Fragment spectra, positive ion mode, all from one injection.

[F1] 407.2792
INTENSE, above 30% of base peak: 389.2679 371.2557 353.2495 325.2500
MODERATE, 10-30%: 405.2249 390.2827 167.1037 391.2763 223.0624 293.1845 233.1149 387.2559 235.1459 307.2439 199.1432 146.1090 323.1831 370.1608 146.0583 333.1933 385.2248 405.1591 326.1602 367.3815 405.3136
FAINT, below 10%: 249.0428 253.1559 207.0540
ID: C24H39O5+; most likely C24H38O5 as [M+H]+. No structure assigned. Elutes at 4.2 min.

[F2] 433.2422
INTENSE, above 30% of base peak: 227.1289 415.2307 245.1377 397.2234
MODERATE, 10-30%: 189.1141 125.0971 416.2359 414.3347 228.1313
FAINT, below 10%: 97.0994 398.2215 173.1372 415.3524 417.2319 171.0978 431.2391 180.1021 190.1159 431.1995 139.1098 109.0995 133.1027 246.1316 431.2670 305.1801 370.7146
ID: Tentative composition C21H37O9+. A better scan would help confirm this. Elutes at 4.2 min.

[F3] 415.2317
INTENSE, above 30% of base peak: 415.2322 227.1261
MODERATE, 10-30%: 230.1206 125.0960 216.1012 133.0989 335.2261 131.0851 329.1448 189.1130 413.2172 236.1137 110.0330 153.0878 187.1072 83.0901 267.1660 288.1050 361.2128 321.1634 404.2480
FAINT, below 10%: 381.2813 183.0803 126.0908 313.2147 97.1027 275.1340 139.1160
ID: Composition C21H35O8+; not identified further. A better scan would help confirm this. Elutes at 4.2 min.

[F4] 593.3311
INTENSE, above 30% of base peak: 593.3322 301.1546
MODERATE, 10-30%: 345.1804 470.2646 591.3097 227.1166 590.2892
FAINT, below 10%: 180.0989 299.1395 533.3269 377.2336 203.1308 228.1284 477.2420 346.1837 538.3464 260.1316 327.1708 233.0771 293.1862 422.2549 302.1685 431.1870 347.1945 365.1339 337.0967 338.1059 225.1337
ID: C33H45N4O6+; most likely C33H44N4O6 as [M+H]+. No structure assigned. Class: Tetrapyrroles and derivatives. Confidence 0.75. Elutes at 4.2 min.
Possible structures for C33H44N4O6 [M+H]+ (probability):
Urobilinogen, CCC1=C(C)C(Cc2[nH]c(Cc3[nH]c(CC4NC(=O)C(C)=C4CC)c(C)c3CCC(=O)O)c(CCC(=O)O)c2C)NC1=O (0.47)
none of these (0.53)
Peak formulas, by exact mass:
593.3322 C33H45N4O6+ precursor
477.2420 C31H31N3O2+•
470.2646 C26H36N3O5+
431.1870 C30H25NO2+•
422.2549 C26H34N2O3+•
365.1339 C20H19N3O4+•
347.1945 C19H27N2O4+
345.1804 C19H25N2O4+
327.1708 C19H23N2O3+
302.1685 C13H24N3O5+
301.1546 C17H21N2O3+
299.1395 C17H19N2O3+
293.1862 C16H25N2O3+
233.0771 C8H13N2O6+
227.1166 C14H15N2O+
225.1337 C10H17N4O2+
203.1308 C13H17NO+•

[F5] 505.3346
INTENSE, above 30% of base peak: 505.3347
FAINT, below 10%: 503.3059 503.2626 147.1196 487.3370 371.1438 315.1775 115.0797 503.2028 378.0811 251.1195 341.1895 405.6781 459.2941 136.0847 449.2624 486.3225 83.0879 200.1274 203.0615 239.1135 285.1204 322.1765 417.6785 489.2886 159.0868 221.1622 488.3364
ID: Tentative composition C24H50NaO9+. Another ion of the same compound would help confirm this. Elutes at 4.3 min.

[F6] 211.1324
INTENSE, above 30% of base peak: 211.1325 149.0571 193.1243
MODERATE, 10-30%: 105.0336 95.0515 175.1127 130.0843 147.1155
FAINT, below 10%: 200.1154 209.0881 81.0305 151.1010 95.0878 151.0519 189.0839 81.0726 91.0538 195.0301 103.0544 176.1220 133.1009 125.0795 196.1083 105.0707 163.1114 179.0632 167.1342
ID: Tentative composition C12H19O3+. Elutes at 4.3 min.

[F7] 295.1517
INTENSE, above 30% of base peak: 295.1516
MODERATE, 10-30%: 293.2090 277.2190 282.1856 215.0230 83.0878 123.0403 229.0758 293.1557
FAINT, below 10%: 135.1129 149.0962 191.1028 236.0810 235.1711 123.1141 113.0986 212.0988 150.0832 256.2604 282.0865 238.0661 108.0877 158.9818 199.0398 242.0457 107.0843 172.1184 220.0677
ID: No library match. No formula scored well. By mass alone: 172.1184 C6H14N5O+, 107.0843 C8H11+. Elutes at 4.3 min.

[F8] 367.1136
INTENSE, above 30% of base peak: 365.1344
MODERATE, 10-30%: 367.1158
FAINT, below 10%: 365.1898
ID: Tentative composition C19H20NaO6+. A better scan would help confirm this. Some main peaks are unassigned, so the spectrum may be mixed. Elutes at 4.3 min.

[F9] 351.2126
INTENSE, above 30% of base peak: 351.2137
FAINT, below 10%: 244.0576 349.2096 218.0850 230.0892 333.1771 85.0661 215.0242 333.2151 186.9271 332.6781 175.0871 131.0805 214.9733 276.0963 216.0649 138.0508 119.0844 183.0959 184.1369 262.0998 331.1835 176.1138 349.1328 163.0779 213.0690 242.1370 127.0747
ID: Tentative composition C18H32NaO5+. Another ion of the same compound would help confirm this. Elutes at 4.3 min.

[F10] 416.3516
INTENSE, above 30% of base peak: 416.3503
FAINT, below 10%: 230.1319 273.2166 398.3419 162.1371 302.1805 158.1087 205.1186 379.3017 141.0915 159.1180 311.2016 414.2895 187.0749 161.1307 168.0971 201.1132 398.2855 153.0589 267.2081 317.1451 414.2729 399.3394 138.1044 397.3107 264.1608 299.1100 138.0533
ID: Tentative composition C27H46NO2+. Elutes at 4.3 min.

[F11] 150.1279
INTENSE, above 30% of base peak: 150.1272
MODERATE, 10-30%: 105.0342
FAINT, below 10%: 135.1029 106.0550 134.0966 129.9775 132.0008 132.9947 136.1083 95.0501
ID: Tentative composition C10H16N+. A better scan would help confirm this. Elutes at 4.4 min.

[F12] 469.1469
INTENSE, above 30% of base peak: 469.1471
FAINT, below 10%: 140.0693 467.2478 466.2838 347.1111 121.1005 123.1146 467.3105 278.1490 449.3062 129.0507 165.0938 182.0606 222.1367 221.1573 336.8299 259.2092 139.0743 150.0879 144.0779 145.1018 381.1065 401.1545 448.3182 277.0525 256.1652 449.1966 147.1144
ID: Tentative composition C23H26NaO9+. A better scan would help confirm this. Elutes at 4.4 min.

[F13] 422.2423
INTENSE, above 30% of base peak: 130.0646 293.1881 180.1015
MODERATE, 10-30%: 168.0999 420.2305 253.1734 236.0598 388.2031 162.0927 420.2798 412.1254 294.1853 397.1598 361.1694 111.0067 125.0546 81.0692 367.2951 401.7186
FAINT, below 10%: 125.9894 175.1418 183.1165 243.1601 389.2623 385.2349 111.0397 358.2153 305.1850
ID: C25H32N3O3+; most likely C25H31N3O3 as [M+H]+. No structure assigned. A better scan would help confirm this. Confidence 0.84. Elutes at 4.4 min.
Peak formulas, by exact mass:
305.1850 C17H25N2O3+
294.1853 C20H24NO+
293.1881 C21H25O+
183.1165 C14H15+
180.1015 C10H14NO2+
130.0646 C9H8N+
111.0067 C5H3O3+
81.0692 C6H9+

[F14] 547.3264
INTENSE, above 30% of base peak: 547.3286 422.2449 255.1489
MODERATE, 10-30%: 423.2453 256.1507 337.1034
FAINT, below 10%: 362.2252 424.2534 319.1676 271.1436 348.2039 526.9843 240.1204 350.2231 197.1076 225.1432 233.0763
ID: C32H43N4O4+; most likely C32H42N4O4 as [M+H]+. No structure assigned. Confidence 0.76. Elutes at 4.4 min.
Peak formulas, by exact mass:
547.3286 C32H43N4O4+ precursor
422.2449 C30H32NO+
337.1034 C18H15N3O4+•
319.1676 C22H23O2+
271.1436 C16H19N2O2+
255.1489 C16H19N2O+
197.1076 C13H13N2+

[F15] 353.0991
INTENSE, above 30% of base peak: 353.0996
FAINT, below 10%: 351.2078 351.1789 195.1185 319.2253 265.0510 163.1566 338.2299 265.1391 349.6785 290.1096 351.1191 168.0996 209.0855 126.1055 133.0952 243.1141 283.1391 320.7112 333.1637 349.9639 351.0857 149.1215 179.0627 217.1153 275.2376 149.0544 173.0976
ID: Tentative composition C18H18NaO6+. A better scan would help confirm this. Elutes at 4.5 min.

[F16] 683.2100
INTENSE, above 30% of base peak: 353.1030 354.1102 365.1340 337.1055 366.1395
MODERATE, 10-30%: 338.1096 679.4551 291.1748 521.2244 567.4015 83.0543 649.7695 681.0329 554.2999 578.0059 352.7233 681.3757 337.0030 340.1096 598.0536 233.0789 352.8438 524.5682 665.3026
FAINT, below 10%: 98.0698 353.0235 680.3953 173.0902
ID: Tentative composition C36H36NaO12+. Confidence 0.79. Elutes at 4.5 min.
Peak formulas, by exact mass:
366.1395 C29H18+•
365.1340 C20H22NaO5+
353.1030 C11H22NaO11+
340.1096 C23H16O3+•
337.1055 C20H17O5+
291.1748 C21H23O+
233.0789 C13H13O4+

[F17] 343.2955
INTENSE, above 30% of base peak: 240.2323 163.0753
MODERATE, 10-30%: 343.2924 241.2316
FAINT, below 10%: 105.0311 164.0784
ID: Tentative composition C19H39N2O3+. A better scan would help confirm this. Confidence 0.87. Elutes at 4.5 min.
Peak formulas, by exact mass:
343.2924 C19H39N2O3+ precursor
240.2323 C15H30NO+
163.0753 C10H11O2+

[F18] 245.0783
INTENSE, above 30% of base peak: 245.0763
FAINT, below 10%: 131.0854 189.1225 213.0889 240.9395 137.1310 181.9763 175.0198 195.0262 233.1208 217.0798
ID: Tentative composition C12H14NaO4+. Elutes at 4.5 min.

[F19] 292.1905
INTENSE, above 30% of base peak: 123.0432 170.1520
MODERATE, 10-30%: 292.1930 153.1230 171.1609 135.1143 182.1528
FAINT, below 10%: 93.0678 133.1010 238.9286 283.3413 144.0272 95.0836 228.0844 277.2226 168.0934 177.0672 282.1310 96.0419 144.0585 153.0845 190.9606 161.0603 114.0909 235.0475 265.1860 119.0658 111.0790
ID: C17H26NO3+; most likely C17H25NO3 as [M+H]+. No structure assigned. Confidence 0.72. Elutes at 4.6 min.
Possible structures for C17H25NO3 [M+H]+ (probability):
N-[(3,4-dihydroxyphenyl)methyl]-8-methylnon-6-enamide, CC(C)C=CCCCCC(=O)NCc1ccc(O)c(O)c1 (0.14)
none of these (0.86)
Peak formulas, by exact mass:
292.1930 C17H26NO3+ precursor
182.1528 C11H20NO+
133.1010 C10H13+
123.0432 C7H7O2+
114.0909 C6H12NO+

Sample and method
Sample origin: Homo sapiens
Acquired on: maXis
Material: feces
Data set: Danone fermentation study
Keywords: fecal, fermentation, fermented foods
MassIVE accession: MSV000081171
